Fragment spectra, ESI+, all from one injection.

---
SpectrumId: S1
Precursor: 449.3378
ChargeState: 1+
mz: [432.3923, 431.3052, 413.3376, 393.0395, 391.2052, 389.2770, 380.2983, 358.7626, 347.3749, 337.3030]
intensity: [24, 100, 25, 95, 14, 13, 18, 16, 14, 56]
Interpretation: Tentative composition C26H45N2O4+. RT 29.2 min.

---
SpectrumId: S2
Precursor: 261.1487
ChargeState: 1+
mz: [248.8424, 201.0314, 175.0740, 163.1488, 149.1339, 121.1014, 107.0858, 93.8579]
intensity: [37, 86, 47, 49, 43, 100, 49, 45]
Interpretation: Tentative composition C16H21O3+. RT 29.2 min.

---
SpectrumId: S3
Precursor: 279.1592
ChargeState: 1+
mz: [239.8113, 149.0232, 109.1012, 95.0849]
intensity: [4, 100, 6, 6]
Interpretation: [M+H]+ of C16H22O4; a weak lead is Dibutyl phthalate, CCCCOC(=O)c1ccccc1C(=O)OCCCC or something close to it. Class: Benzene and substituted derivatives. Estimated probability 0.52. RT 29.7 min.
Assigned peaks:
149.0232 C8H5O3+
109.1012 C8H13+
95.0849 C7H11+
Candidates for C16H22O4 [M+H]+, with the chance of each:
Dibutyl phthalate, CCCCOC(=O)c1ccccc1C(=O)OCCCC (52%)
Diisobutyl phthalate, CC(C)COC(=O)c1ccccc1C(=O)OCC(C)C (7%)
MEHP, CCCCC(CC)COC(=O)c1ccccc1C(=O)O (5%)
other (36%)

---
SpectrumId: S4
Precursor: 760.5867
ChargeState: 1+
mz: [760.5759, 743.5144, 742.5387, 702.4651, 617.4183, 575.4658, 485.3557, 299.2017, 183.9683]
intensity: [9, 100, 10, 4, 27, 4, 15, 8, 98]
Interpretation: Tentative composition C42H83NO8P+. This scan alone may not settle the call. Much of the strong signal is not assigned to this ion. RT 29.8 min.

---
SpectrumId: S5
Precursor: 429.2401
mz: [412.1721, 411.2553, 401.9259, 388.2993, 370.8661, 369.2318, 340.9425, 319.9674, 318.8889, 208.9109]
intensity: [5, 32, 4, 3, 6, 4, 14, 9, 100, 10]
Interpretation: Tentative composition C24H38KO4+. Another ion of the same compound would help confirm this. Much of the strong signal is not assigned to this ion. RT 30.0 min.

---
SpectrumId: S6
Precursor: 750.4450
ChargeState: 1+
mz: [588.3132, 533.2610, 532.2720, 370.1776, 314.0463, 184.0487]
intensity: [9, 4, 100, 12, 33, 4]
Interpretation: Likely formula C44H61N3O6 ([M+Na]+, ion C44H61N3NaO6+). This scan alone may not settle the call. Estimated probability 0.80. RT 29.1 min.
Assigned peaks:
533.2610 C29H38N2NaO6+
532.2720 C33H37N2NaO3+•
Candidates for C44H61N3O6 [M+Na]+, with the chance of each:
CC(C)(C)c1cc(Cn2c(=O)n(Cc3cc(C(C)(C)C)c(O)c(C(C)(C)C)c3)c(=O)n(Cc3cc(C(C)(C)C)c(O)c(C(C)(C)C)c3)c2=O)ccc1O (17%)
other (83%)

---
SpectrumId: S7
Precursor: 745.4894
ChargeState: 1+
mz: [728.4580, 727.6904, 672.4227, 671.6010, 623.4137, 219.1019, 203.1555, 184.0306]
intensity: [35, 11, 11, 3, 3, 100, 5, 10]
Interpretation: [M+NH4]+ of C44H61N3O6; a weak lead is CC(C)(C)c1cc(O)ccc1Cn1c(=O)n(Cc2cc(C(C)(C)C)c(O)c(C(C)(C)C)c2)c(=O)n(Cc2cc(C(C)(C)C)c(O)c(C(C)(C)C)c2)c1=O or something close to it. Another ion of the same compound would help confirm this. Estimated probability 0.51. RT 29.1 min.
Assigned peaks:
672.4227 C42H58NO6+
219.1019 C13H15O3+

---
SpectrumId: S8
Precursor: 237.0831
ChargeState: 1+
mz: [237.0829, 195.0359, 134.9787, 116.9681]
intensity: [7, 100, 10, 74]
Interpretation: Likely calcium adduct ion: CaC8H21O3S+. Estimated probability 0.93. RT 29.6 min.

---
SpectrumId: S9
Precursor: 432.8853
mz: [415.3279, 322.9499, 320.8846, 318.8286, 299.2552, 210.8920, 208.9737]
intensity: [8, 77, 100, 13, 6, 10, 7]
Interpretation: Reads as inorganic or metal-containing ion. This scan alone may not settle the call. Estimated probability 0.78. RT 29.7 min.

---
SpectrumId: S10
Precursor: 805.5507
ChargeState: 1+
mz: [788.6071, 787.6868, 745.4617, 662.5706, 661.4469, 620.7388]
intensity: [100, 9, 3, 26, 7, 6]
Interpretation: Tentative composition C45H78N2O8P+. This scan alone may not settle the call. Much of the strong signal is not assigned to this ion. RT 29.6 min.

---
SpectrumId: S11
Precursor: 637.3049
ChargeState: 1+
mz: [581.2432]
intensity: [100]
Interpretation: [M+H]+ of C33H50O8P2; best candidate, uncertain: CC(C)(C)c1ccc(OP2(=O)OCC3(CO2)COP(=O)(Oc2ccc(C(C)(C)C)cc2C(C)(C)C)OC3)c(C(C)(C)C)c1. This scan alone may not settle the call. Estimated probability 0.56. RT 29.7 min.
Assigned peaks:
581.2432 C29H43O8P2+
Candidates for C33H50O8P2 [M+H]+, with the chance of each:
CC(C)(C)c1ccc(OP2(=O)OCC3(CO2)COP(=O)(Oc2ccc(C(C)(C)C)cc2C(C)(C)C)OC3)c(C(C)(C)C)c1 (56%)
other (44%)

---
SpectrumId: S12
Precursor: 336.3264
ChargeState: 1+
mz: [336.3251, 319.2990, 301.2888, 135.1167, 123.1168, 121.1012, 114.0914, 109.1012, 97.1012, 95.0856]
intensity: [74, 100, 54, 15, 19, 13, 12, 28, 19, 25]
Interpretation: Tentatively the lipid FA 22:2 amide (C22H41NO, [M+H]+). Estimated probability 0.63. RT 29.4 min.
Assigned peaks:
336.3251 C22H42NO+ precursor
319.2990 C22H39O+
301.2888 C22H37+
135.1167 C10H15+
123.1168 C9H15+
121.1012 C9H13+
114.0914 C6H12NO+
109.1012 C8H13+
97.1012 C7H13+
95.0856 C7H11+

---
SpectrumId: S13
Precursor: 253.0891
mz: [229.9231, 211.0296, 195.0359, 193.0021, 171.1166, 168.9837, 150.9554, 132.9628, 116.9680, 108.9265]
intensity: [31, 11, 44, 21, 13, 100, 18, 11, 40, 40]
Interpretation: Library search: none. No formula scored well. Small ions: 171.1166 C13H15+. RT 30.0 min.

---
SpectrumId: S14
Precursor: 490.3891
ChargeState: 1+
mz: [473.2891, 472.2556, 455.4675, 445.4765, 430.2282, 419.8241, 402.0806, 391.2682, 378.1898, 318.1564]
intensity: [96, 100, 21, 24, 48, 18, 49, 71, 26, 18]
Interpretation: Tentative composition C30H52NO4+. RT 29.4 min.

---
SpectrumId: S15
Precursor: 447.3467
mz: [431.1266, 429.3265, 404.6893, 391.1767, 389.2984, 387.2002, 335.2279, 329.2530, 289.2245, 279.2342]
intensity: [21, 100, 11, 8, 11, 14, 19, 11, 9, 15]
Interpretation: Tentative composition C28H47O4+. RT 29.7 min.

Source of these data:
Sample origin: Homo sapiens
MS platform: LTQ Orbitrap Velos
Time: 0 h
Extract: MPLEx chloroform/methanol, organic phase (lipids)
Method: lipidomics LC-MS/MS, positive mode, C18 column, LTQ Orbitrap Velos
Strain: Calu-3
Material: cultured lung cells, lipid extract
Treatment: pandemic H1N1 influenza virus (Cal04)
Title: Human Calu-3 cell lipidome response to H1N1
